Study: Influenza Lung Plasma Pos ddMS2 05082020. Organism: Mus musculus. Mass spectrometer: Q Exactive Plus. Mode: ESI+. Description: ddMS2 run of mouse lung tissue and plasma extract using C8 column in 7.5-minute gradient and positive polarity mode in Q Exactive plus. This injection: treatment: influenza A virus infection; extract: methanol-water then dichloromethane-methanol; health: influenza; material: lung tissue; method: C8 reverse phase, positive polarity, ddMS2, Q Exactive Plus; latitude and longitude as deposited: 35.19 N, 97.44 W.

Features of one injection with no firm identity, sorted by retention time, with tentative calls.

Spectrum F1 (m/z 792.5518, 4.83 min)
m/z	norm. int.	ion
57.0708	14	C4H9+
67.0551	17	C5H7+
79.0550	14	C6H7+
81.0707	13	C6H9+
86.0971	30	C5H12N+
91.0549	21	C7H7+
95.0862	11	C7H11+
125.0004	21	C2H6O4P+
184.0739	100	C5H15NO4P+
651.5356	78
Annotation: Tentative composition C45H79NO8P+. Likely class: Glycerophospholipids. (p = 0.85)

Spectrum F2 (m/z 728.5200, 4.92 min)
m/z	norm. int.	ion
57.0708	39	C4H9+
67.0551	36	C5H7+
81.0706	41	C6H9+
86.0971	77	C5H12N+
95.0862	48	C7H11+
146.9821	100	C2H5NaO4P+
337.2747	40	C21H37O3+
339.2899	60
669.4459	42
728.5229	45	C38H76NNaO8P+ (precursor)
Annotation: Likely formula C38H76NO8P ([M+Na]+, ion C38H76NNaO8P+). (p = 0.78)

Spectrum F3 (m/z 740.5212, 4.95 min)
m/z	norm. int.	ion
57.0708	39	C4H9+
67.0551	40	C5H7+
81.0706	45	C6H9+
86.0971	52	C5H12N+
91.0548	30	C7H7+
95.0862	40	C7H11+
146.9825	38
313.2751	39	C19H37O3+
599.5047	100	C39H67O4+
681.4814	35
Annotation: Probably PE 36:4, C41H74NO8P, as [M+H]+. (p = 0.84)

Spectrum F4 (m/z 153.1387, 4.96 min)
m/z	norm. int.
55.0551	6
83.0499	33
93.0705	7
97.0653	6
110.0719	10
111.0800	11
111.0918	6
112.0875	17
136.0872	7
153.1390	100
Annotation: Tentative composition C9H17N2+. A better scan would help confirm this.

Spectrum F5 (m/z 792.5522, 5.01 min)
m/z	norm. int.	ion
57.0708	22	C4H9+
67.0550	22	C5H7+
81.0706	18	C6H9+
86.0971	30	C5H12N+
91.0549	28	C7H7+
95.0862	17	C7H11+
125.0003	17	C2H6O4P+
130.1594	18	C8H20N+
184.0738	93	C5H15NO4P+
651.5358	100
Annotation: Tentative composition C45H79NO8P+. Likely class: Glycerophospholipids. (p = 0.85)

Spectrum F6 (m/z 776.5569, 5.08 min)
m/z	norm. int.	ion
67.0551	37	C5H7+
79.0550	34	C6H7+
81.0707	20	C6H9+
86.0972	29	C5H12N+
91.0549	36	C7H7+
93.0706	21	C7H9+
105.0705	21	C8H9+
184.0738	80	C5H15NO4P+
385.2744	100
392.2928	28	C20H43NO4P+
Annotation: Tentative composition C45H79NO7P+. (p = 0.85)

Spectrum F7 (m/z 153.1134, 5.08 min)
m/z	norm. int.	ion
67.0551	18	C5H7+ loss of C2H6N4
79.0550	24
83.0499	100
93.0706	27
97.0654	18
110.0719	31	C5H8N3+ loss of C2H5N
111.0801	25
112.0183	26
112.0875	46	C5H10N3+ loss of C2H3N
153.1142	38	C7H13N4+ (precursor)
Annotation: Ion formula C7H13N4+; adduct and structure open. (p = 0.94)

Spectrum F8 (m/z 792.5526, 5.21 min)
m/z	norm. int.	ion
57.0707	28	C4H9+
67.0551	26	C5H7+
79.0550	21	C6H7+
81.0706	22	C6H9+
86.0971	32	C5H12N+
91.0550	31	C7H7+
95.0863	19	C7H11+
130.1595	41	C8H20N+
184.0739	88	C5H15NO4P+
651.5355	100
Annotation: Tentative composition C45H79NO8P+. Likely class: Glycerophospholipids. (p = 0.85)

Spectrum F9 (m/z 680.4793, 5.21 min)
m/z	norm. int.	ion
57.0708	50	C4H9+ (piece *C(C)(C)C)
91.0550	7	C7H7+
251.0476	12	C12H12O4P+
327.0785	100	C18H16O4P+
383.1418	50	C22H24O4P+
439.2038	85	C26H32O4P+
495.2681	72	C30H40O4P+
551.3305	30	C34H48O4P+
607.3920	75	C38H56O4P+ loss of C4H11N
663.4545	45	C42H64O4P+ loss of NH3
Annotation: [M+NH4]+ of C42H63O4P, probably Tris(2,4-di-tert-butylphenyl)phosphate, CC(C)(C)c1ccc(OP(=O)(Oc2ccc(C(C)(C)C)cc2C(C)(C)C)Oc2ccc(C(C)(C)C)cc2C(C)(C)C)c(C(C)(C)C)c1. (p = 0.70).
Chance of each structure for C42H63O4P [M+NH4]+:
  Tris(2,4-di-tert-butylphenyl)phosphate, CC(C)(C)c1ccc(OP(=O)(Oc2ccc(C(C)(C)C)cc2C(C)(C)C)Oc2ccc(C(C)(C)C)cc2C(C)(C)C)c(C(C)(C)C)c1 0.70
  other 0.30

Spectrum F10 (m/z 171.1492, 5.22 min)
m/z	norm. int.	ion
55.0551	17	C4H7+
69.0708	4	C5H9+
72.0452	74	C3H6NO+ loss of C6H13N
83.0863	22	C6H11+ loss of C3H8N2O
84.0450	11	C4H6NO+ loss of C5H13N
89.0716	78	C3H9N2O+ loss of C6H10
94.0613	5
130.0502	8
130.1592	5
171.1496	100	C9H19N2O+ (precursor)
Annotation: [M+H]+ of C9H18N2O; best candidate, uncertain: 3-Cyclohexyl-1,1-dimethylurea, CN(C)C(=O)NC1CCCCC1. (p = 0.54).
Chance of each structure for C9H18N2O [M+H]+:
  3-Cyclohexyl-1,1-dimethylurea, CN(C)C(=O)NC1CCCCC1 0.54
  other 0.46

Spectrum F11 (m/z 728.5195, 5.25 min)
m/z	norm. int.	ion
57.0708	49	C4H9+
67.0550	44	C5H7+
81.0707	47	C6H9+
86.0972	78	C5H12N+
95.0862	59	C7H11+
146.9822	100	C2H5NaO4P+
337.2748	48	C21H37O3+
339.2897	55
545.4518	44
728.5184	45	C38H76NNaO8P+ (precursor)
Annotation: Likely formula C38H76NO8P ([M+Na]+, ion C38H76NNaO8P+). Likely class: Glycerophospholipids. (p = 0.77)

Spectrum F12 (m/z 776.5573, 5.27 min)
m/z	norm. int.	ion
67.0550	34	C5H7+
79.0550	33	C6H7+
81.0707	25	C6H9+
86.0971	26	C5H12N+
91.0549	40	C7H7+
93.0706	26	C7H9+
125.0003	19	C2H6O4P+
184.0739	71	C5H15NO4P+
385.2744	100
392.2932	29	C20H43NO4P+
Annotation: Tentative composition C45H79NO7P+. (p = 0.85)

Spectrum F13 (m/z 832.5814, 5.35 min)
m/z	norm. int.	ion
67.0550	15	C5H7+
71.0738	24
79.0551	14	C6H7+
86.0972	100	C5H12N+
91.0547	18	C7H7+
146.9822	81	C2H5NaO4P+
184.0739	31
649.5173	74
773.5090	43
832.5804	42	C46H84NNaO8P+ (precursor)
Annotation: Likely formula C46H84NO8P ([M+Na]+, ion C46H84NNaO8P+). Likely class: Glycerophospholipids. (p = 0.83)

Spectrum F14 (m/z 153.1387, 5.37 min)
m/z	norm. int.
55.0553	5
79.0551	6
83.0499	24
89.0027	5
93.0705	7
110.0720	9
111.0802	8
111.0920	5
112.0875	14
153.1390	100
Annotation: Tentative composition C9H17N2+. A better scan would help confirm this.

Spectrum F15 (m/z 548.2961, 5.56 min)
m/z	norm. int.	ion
57.0708	19	C4H9+
71.0863	15	C5H11+
95.0861	7	C7H11+
120.9667	26
195.0037	13	C3H9NaO6P+
207.9989	40	C3H8NNaO6P+
341.3055	36	C21H41O3+
443.2542	35	C21H41NaO6P+
461.2648	73
548.2972	100	C24H48NNaO9P+ (precursor)
Annotation: Ion formula C24H48NNaO9P+; adduct and structure open. Likely class: Glycerophospholipids. (p = 0.98)
